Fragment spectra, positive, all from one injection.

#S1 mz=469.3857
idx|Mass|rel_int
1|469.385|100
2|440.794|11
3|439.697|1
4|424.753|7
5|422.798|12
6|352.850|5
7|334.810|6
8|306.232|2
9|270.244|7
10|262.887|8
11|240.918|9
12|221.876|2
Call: Ion formula probably C26H54NaO5+. This ion alone may not settle the call. Elutes at 516 s.

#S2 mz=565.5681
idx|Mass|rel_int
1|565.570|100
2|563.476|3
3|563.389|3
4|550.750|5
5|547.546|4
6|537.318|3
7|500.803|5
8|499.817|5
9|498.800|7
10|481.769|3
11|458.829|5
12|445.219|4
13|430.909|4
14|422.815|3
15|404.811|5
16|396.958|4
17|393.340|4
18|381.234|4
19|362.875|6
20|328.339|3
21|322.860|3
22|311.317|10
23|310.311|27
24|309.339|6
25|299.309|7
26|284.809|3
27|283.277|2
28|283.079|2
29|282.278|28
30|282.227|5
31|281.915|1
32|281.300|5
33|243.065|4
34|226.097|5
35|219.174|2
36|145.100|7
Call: Ion formula C36H73N2O2+; adduct and structure open. A better scan would help confirm this. Elutes at 521 s.

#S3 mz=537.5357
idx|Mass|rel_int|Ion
1|537.536|53|C34H69N2O2+ (precursor)
2|535.434|5|
3|535.415|4|
4|530.930|9|
5|525.505|9|
6|521.719|4|
7|516.356|10|
8|497.270|10|
9|493.754|6|
10|471.007|7|
11|448.981|6|
12|440.778|7|
13|440.369|10|
14|426.807|6|
15|400.854|6|
16|382.837|7|
17|299.309|14|C18H39N2O+
18|282.281|100|C18H36NO+
19|281.296|8|C18H37N2+
20|276.918|8|
21|180.179|10|
22|161.131|10|C12H17+
Call: Ion formula probably C34H69N2O2+. Confidence 0.70. Elutes at 530 s.
Possible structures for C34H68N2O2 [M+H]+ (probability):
- N-[2-(hexadecanoylamino)ethyl]hexadecanamide, CCCCCCCCCCCCCCCC(=O)NCCNC(=O)CCCCCCCCCCCCCCC: 44%
- 2-hexyl-N-[2-(2-hexyldecanoylamino)ethyl]decanamide, CCCCCCCCC(CCCCCC)C(=O)NCCNC(=O)C(CCCCCC)CCCCCCCC: 3%
- not listed: 53%

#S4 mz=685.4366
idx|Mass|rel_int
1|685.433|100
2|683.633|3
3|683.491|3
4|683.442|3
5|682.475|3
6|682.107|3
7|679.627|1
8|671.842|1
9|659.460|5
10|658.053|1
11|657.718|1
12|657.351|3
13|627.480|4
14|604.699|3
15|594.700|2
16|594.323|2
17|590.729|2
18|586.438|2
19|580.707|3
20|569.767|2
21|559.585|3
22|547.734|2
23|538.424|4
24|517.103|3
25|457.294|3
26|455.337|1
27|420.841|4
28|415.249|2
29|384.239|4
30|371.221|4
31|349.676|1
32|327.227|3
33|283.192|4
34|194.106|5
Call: Ion formula probably C42H63NaO4P+. This ion alone may not settle the call. Elutes at 534 s.

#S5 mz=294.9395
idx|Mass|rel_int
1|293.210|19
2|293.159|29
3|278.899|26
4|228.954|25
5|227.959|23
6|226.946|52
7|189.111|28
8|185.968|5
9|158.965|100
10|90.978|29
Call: Reads as salt cluster ion (C4O4F6Na3+). Confidence 0.97. Elutes at 534 s.

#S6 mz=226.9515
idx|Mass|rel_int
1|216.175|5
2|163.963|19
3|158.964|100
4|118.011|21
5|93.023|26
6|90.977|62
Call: Reads as inorganic or metal-containing ion. Confidence 0.80. Elutes at 541 s.

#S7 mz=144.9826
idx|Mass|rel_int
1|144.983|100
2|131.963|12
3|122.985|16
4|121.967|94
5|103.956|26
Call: Reads as chromium adduct ion (CrC2H7NO3+). Confidence 0.86. Elutes at 542 s.

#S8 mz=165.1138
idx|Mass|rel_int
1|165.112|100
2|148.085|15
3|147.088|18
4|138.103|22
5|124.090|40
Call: Ion formula probably C8H13N4+. Elutes at 545 s.

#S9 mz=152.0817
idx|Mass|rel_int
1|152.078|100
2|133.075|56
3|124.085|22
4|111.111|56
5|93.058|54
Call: Ion formula probably C7H10N3O+. Elutes at 547 s.

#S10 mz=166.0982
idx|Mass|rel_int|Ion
1|166.100|100|C8H12N3O+ (precursor)
2|149.069|35|
3|148.086|39|C8H10N3+ loss of H2O
4|124.087|62|C6H10N3+ loss of C2H2O
Call: Likely formula C8H11N3O ([M+H]+, ion C8H12N3O+). Confidence 0.87. Elutes at 554 s.
Possible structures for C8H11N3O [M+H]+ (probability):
- N-(2,4-diaminophenyl)acetamide, CC(=O)Nc1ccc(N)cc1N: 28%
- CC(=O)Nc1ccc(C)c(N)n1 (in silico): 3%
- CC(=O)Nc1cc(C)cc(N)n1 (in silico): 3%
- not listed: 66%

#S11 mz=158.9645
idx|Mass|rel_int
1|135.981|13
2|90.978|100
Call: Reads as inorganic or metal-containing ion. Confidence 0.80. Elutes at 555 s.

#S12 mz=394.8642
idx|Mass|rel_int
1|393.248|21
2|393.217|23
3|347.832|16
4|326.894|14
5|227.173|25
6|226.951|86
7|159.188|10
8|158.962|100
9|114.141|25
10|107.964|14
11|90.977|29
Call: Reads as inorganic or metal-containing ion. Confidence 0.80. Elutes at 556 s.

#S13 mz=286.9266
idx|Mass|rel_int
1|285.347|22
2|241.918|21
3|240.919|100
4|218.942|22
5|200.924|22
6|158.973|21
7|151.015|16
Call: Reads as inorganic or metal-containing ion. A better scan would help confirm this. Confidence 0.78. Elutes at 556 s.

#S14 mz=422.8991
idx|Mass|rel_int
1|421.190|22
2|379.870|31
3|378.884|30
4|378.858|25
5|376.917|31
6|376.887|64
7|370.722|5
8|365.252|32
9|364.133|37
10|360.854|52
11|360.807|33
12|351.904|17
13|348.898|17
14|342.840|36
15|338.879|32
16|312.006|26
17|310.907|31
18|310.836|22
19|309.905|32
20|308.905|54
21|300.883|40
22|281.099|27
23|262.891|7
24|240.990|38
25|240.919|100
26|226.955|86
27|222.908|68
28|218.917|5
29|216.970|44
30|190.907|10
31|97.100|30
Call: Precursor loses C2H2O3 to 348.898. Elutes at 557 s.

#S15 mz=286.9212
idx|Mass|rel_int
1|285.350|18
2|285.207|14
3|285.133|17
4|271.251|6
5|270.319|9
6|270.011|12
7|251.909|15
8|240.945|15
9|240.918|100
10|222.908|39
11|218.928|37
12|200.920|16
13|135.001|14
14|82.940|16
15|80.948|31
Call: Reads as inorganic or metal-containing ion. A better scan would help confirm this. Confidence 0.66. Elutes at 561 s.

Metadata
Sample origin: Homo sapiens
Instrument: maXis
Study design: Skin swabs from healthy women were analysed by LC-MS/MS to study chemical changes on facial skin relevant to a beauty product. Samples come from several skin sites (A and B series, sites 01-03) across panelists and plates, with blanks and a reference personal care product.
Run details: material: facial skin swab; method: C18 reverse phase, ESI positive, maXis; extract: ethanol-water 1:1; clinical group: healthy
Dataset: Shiseido skin samples
